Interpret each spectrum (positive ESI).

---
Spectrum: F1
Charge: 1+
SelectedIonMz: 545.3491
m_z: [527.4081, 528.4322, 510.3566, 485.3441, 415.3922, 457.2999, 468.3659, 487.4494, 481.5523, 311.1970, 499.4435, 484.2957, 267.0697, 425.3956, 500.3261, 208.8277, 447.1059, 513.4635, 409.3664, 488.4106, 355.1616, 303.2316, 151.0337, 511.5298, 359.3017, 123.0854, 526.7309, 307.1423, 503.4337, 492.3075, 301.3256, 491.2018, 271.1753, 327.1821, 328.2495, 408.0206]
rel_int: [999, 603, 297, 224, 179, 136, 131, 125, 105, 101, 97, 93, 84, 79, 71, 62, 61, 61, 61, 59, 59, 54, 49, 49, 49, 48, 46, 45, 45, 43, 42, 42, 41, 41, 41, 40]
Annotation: Best ion formula, uncertain: C31H50N2O4P+. Another ion of the same compound would help confirm this. Observed at 373 s.

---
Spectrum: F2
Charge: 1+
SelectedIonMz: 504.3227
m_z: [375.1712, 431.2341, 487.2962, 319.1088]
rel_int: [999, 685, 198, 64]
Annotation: Best ion formula, uncertain: C29H47NO4P+. Observed at 361 s.
Candidates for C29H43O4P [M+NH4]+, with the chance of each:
  0.47 CC(C)(C)c1cc2c(c(C(C)(C)C)c1)OP(=O)(O)Oc1c(cc(C(C)(C)C)cc1C(C)(C)C)C2
  0.53 other
Peak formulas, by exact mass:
  319.1088 C17H20O4P+
  375.1712 C21H28O4P+
  431.2341 C25H36O4P+
  487.2962 C29H44O4P+

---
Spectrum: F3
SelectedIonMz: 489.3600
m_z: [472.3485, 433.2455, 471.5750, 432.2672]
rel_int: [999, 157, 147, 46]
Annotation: Best ion formula, uncertain: C26H50NO7+. The selected precursor is its M+1 isotope peak. Observed at 369 s.

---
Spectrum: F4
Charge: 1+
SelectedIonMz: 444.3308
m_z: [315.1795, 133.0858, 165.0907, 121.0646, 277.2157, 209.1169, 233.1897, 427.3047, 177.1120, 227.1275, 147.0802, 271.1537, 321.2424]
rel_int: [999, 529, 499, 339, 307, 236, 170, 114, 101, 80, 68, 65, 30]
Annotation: [M+NH4]+ of C24H42O6, probably CC(C)(C)CC(C)(C)c1ccc(OCCOCCOCCOCCOCCO)cc1. Class: Benzene and substituted derivatives. Observed at 371 s.
Candidates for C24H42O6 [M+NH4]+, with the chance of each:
  0.71 CC(C)(C)CC(C)(C)c1ccc(OCCOCCOCCOCCOCCO)cc1
  0.04 CCCCCC(C)(C)c1ccc(OCCOCCOCCOCCOCCO)cc1
  0.25 other
Peak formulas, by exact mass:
  121.0646 C8H9O+
  147.0802 C10H11O+
  165.0907 C10H13O2+
  209.1169 C12H17O3+
  227.1275 C12H19O4+
  233.1897 C16H25O+ (*CCOc1ccc(C(C)(C)CC(C)(C)C)cc1)
  271.1537 C14H23O5+
  315.1795 C16H27O6+ (*c1ccc(OCCOCCOCCOCCOCCO)cc1)
  427.3047 C24H43O6+

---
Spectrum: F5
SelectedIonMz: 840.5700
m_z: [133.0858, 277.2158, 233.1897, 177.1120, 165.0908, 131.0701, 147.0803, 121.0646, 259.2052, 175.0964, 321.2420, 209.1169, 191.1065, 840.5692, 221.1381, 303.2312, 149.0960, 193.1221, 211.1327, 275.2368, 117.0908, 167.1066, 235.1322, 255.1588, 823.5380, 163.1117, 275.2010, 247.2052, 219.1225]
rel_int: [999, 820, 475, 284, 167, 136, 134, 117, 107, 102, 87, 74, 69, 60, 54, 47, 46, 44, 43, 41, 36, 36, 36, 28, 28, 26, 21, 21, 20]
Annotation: C42H82NO15+; most likely C42H78O15 as [M+NH4]+. No structure assigned. Observed at 328 s.
Candidates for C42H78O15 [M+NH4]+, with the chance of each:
  0.45 Triton X-100.14, CC(C)(C)CC(C)(C)c1ccc(OCCOCCOCCOCCOCCOCCOCCOCCOCCOCCOCCOCCOCCOCCO)cc1
  0.15 CCCCCCCCc1ccc(OCCOCCOCCOCCOCCOCCOCCOCCOCCOCCOCCOCCOCCOCCO)cc1
  0.40 other
Peak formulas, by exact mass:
  121.0646 C8H9O+
  131.0701 C6H11O3+
  133.0858 C6H13O3+
  147.0803 C10H11O+
  149.0960 C10H13O+
  165.0908 C10H13O2+
  175.0964 C8H15O4+
  177.1120 C8H17O4+
  191.1065 C12H15O2+
  193.1221 C12H17O2+
  209.1169 C12H17O3+
  211.1327 C12H19O3+
  221.1381 C10H21O5+
  233.1897 C16H25O+
  259.2052 C18H27O+
  275.2368 C19H31O+
  277.2158 C18H29O2+
  303.2312 C20H31O2+
  321.2420 C20H33O3+
  840.5692 C42H82NO15+ precursor

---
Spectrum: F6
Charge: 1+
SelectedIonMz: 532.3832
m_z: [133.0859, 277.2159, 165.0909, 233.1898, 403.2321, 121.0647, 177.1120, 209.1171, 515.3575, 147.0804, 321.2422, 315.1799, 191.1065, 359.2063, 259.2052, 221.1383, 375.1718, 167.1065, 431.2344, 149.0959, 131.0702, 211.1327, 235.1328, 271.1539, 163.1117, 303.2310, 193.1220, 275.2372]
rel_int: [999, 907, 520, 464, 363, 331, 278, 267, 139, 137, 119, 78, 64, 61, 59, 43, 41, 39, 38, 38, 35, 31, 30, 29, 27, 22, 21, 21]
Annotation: [M+NH4]+ of C28H50O8, probably CC(C)(C)CC(C)(C)c1ccc(OCCOCCOCCOCCOCCOCCOCCO)cc1. Class: Benzene and substituted derivatives. Observed at 358 s.
Candidates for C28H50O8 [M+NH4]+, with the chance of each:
  0.73 CC(C)(C)CC(C)(C)c1ccc(OCCOCCOCCOCCOCCOCCOCCO)cc1
  0.27 other
Peak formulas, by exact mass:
  121.0647 C8H9O+
  147.0804 C10H11O+
  165.0909 C10H13O2+
  191.1065 C12H15O2+
  209.1171 C12H17O3+
  233.1898 C16H25O+ (*CCOc1ccc(C(C)(C)CC(C)(C)C)cc1)
  259.2052 C18H27O+
  277.2159 C18H29O2+ (*CCOCCOc1ccc(C(C)(C)CC(C)(C)C)cc1)
  315.1799 C16H27O6+
  359.2063 C18H31O7+
  403.2321 C20H35O8+ (*c1ccc(OCCOCCOCCOCCOCCOCCOCCO)cc1)
  515.3575 C28H51O8+

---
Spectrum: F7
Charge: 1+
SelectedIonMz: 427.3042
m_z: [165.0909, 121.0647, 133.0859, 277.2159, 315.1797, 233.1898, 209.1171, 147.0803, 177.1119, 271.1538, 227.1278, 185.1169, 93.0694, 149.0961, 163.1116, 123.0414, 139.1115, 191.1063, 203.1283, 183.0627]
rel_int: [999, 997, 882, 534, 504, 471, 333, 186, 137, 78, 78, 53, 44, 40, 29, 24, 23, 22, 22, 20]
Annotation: Tentatively CC(C)(C)CC(C)(C)c1ccc(OCCOCCOCCOCCOCCO)cc1 (C24H42O6, [M+H]+). Class: Benzene and substituted derivatives. Observed at 374 s.
Candidates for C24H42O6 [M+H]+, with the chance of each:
  0.69 CC(C)(C)CC(C)(C)c1ccc(OCCOCCOCCOCCOCCO)cc1
  0.04 CCCCCC(C)(C)c1ccc(OCCOCCOCCOCCOCCO)cc1
  0.27 other
Peak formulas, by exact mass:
  93.0694 C7H9+
  121.0647 C8H9O+
  147.0803 C10H11O+
  149.0961 C10H13O+
  165.0909 C10H13O2+
  185.1169 C10H17O3+
  209.1171 C12H17O3+
  227.1278 C12H19O4+
  233.1898 C16H25O+
  271.1538 C14H23O5+
  277.2159 C18H29O2+
  315.1797 C16H27O6+

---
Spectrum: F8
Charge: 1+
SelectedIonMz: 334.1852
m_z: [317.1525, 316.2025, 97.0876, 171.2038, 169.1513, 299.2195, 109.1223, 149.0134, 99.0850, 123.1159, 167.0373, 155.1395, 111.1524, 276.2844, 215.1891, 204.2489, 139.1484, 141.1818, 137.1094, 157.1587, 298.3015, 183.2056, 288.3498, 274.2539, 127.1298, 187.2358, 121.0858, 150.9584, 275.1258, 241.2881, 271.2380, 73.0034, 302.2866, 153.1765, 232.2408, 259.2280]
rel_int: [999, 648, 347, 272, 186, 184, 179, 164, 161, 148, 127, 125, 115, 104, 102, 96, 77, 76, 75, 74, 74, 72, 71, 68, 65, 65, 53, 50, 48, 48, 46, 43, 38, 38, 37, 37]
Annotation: The ion is C15H28NO7+. A better scan would help confirm this. Observed at 350 s.

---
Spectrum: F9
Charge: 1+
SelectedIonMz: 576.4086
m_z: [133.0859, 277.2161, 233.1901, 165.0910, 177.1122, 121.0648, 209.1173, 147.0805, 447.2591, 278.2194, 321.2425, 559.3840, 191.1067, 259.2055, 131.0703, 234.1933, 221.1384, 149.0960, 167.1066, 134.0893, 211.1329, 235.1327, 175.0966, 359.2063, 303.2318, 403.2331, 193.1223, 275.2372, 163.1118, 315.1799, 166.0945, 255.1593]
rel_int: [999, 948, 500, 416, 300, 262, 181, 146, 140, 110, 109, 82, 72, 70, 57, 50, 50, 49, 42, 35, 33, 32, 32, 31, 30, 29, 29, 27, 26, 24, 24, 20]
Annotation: Tentatively Anapoe-X-114, CC(C)(C)CC(C)(C)c1ccc(OCCOCCOCCOCCOCCOCCOCCOCCO)cc1 (C30H54O9, [M+NH4]+). Class: Benzene and substituted derivatives. Observed at 352 s.
Candidates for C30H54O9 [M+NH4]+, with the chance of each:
  0.61 Anapoe-X-114, CC(C)(C)CC(C)(C)c1ccc(OCCOCCOCCOCCOCCOCCOCCOCCO)cc1
  0.39 other
Peak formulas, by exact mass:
  121.0648 C8H9O+
  131.0703 C6H11O3+
  133.0859 C6H13O3+
  147.0805 C10H11O+
  149.0960 C10H13O+
  165.0910 C10H13O2+
  167.1066 C10H15O2+
  177.1122 C8H17O4+
  191.1067 C12H15O2+
  209.1173 C12H17O3+
  221.1384 C10H21O5+
  233.1901 C16H25O+
  259.2055 C18H27O+
  277.2161 C18H29O2+
  447.2591 C22H39O9+
  559.3840 C30H55O9+

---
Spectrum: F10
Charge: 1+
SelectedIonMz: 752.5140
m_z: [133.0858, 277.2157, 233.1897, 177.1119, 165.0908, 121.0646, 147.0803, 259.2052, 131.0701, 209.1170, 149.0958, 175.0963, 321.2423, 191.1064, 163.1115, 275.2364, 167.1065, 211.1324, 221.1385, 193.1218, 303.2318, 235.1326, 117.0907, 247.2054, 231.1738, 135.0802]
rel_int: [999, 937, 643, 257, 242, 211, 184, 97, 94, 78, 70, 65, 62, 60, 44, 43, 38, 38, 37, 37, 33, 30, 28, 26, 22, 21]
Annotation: [M+NH4]+ of C38H70O13; a weak lead is CC(C)(C)CC(C)(C)c1ccc(OCCOCCOCCOCCOCCOCCOCCOCCOCCOCCOCCOCCO)cc1 or something close to it. Observed at 334 s.
Candidates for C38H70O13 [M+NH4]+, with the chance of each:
  0.42 CC(C)(C)CC(C)(C)c1ccc(OCCOCCOCCOCCOCCOCCOCCOCCOCCOCCOCCOCCO)cc1
  0.17 CCCCCCCCc1ccc(OCCOCCOCCOCCOCCOCCOCCOCCOCCOCCOCCOCCO)cc1
  0.41 other
Peak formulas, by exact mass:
  121.0646 C8H9O+
  131.0701 C6H11O3+
  133.0858 C6H13O3+
  147.0803 C10H11O+
  149.0958 C10H13O+
  163.1115 C11H15O+
  165.0908 C10H13O2+
  175.0963 C8H15O4+
  177.1119 C8H17O4+
  191.1064 C12H15O2+
  209.1170 C12H17O3+
  233.1897 C16H25O+
  259.2052 C18H27O+
  275.2364 C19H31O+
  277.2157 C18H29O2+
  321.2423 C20H33O3+

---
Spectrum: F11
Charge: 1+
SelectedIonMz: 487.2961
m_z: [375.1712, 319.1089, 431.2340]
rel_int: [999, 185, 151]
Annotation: Tentatively CC(C)(C)c1cc2c(c(C(C)(C)C)c1)OP(=O)(O)Oc1c(cc(C(C)(C)C)cc1C(C)(C)C)C2 (C29H43O4P, [M+H]+). Class: Organic phosphoric acids and derivatives. Observed at 367 s.
Candidates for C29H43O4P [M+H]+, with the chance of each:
  0.54 CC(C)(C)c1cc2c(c(C(C)(C)C)c1)OP(=O)(O)Oc1c(cc(C(C)(C)C)cc1C(C)(C)C)C2
  0.04 CC(C)(C)c1ccc2c(C(C)(C)C)c1Cc1c(C(C)(C)C)ccc(c1C(C)(C)C)OP(=O)(O)O2
  0.04 COP1(=O)Oc2c(cc(C(C)(C)C)cc2C(C)(C)C)-c2cc(C(C)(C)C)cc(C(C)(C)C)c2O1
  0.04 CC(C)(C)c1cc2c(c(C(C)(C)C)c1)Cc1c(cc(C(C)(C)C)cc1C(C)(C)C)OP(=O)(O)O2
  0.34 other
Peak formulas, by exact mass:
  319.1089 C17H20O4P+
  375.1712 C21H28O4P+
  431.2340 C25H36O4P+

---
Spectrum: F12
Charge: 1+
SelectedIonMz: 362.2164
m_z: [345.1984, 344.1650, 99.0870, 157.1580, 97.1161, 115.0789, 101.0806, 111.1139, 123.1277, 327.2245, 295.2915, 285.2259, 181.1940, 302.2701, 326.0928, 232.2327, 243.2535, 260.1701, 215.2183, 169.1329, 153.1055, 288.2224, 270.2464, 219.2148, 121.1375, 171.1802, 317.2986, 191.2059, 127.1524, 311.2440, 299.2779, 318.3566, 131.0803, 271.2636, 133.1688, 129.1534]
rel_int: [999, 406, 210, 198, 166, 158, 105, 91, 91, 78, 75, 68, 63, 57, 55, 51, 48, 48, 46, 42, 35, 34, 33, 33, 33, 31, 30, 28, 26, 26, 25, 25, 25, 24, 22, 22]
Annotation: The ion is C17H32NO7+. A better scan would help confirm this. Observed at 352 s.

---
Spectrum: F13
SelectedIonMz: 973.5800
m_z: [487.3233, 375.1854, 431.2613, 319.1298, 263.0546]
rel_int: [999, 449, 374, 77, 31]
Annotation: Best ion formula, uncertain: C58H87O8P2+. A better scan would help confirm this. Observed at 366 s.
Candidates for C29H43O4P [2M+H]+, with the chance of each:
  0.30 CC(C)(C)c1cc2c(c(C(C)(C)C)c1)OP(=O)(O)Oc1c(cc(C(C)(C)C)cc1C(C)(C)C)C2
  0.70 other

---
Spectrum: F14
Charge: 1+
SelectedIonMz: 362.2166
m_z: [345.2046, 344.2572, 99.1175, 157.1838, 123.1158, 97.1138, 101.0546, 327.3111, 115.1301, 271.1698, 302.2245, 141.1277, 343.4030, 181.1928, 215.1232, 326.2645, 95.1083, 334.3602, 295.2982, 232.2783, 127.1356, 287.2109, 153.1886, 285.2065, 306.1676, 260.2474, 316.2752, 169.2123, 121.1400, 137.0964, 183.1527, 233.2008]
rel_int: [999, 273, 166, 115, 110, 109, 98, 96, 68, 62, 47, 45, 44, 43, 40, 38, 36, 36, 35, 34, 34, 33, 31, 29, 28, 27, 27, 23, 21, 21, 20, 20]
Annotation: The ion is C17H32NO7+. A better scan would help confirm this. Observed at 377 s.

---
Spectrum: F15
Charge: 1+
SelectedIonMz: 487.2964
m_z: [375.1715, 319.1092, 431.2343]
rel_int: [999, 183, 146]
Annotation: Tentatively CC(C)(C)c1cc2c(c(C(C)(C)C)c1)OP(=O)(O)Oc1c(cc(C(C)(C)C)cc1C(C)(C)C)C2 (C29H43O4P, [M+H]+). Class: Organic phosphoric acids and derivatives. Observed at 320 s.
Candidates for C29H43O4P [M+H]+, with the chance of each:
  0.54 CC(C)(C)c1cc2c(c(C(C)(C)C)c1)OP(=O)(O)Oc1c(cc(C(C)(C)C)cc1C(C)(C)C)C2
  0.04 CC(C)(C)c1ccc2c(C(C)(C)C)c1Cc1c(C(C)(C)C)ccc(c1C(C)(C)C)OP(=O)(O)O2
  0.04 COP1(=O)Oc2c(cc(C(C)(C)C)cc2C(C)(C)C)-c2cc(C(C)(C)C)cc(C(C)(C)C)c2O1
  0.04 CC(C)(C)c1cc2c(c(C(C)(C)C)c1)Cc1c(cc(C(C)(C)C)cc1C(C)(C)C)OP(=O)(O)O2
  0.34 other
Peak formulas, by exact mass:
  319.1092 C17H20O4P+
  375.1715 C21H28O4P+
  431.2343 C25H36O4P+

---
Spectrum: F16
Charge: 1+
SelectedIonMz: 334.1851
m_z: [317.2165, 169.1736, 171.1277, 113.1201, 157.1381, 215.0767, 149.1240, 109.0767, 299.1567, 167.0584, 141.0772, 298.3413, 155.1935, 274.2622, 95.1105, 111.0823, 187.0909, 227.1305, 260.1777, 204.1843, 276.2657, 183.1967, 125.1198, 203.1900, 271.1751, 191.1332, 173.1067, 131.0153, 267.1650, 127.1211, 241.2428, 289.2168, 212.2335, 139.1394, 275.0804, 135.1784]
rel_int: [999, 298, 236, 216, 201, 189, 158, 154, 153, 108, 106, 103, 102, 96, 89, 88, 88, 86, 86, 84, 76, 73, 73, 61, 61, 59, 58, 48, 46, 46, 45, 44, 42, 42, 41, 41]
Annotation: The ion is C15H28NO7+. A better scan would help confirm this. Observed at 378 s.

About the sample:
Instrument: LTQ Velos ETD
Run type: pooled QC
Method: LC-MS/MS lipidomics, positive mode
Study: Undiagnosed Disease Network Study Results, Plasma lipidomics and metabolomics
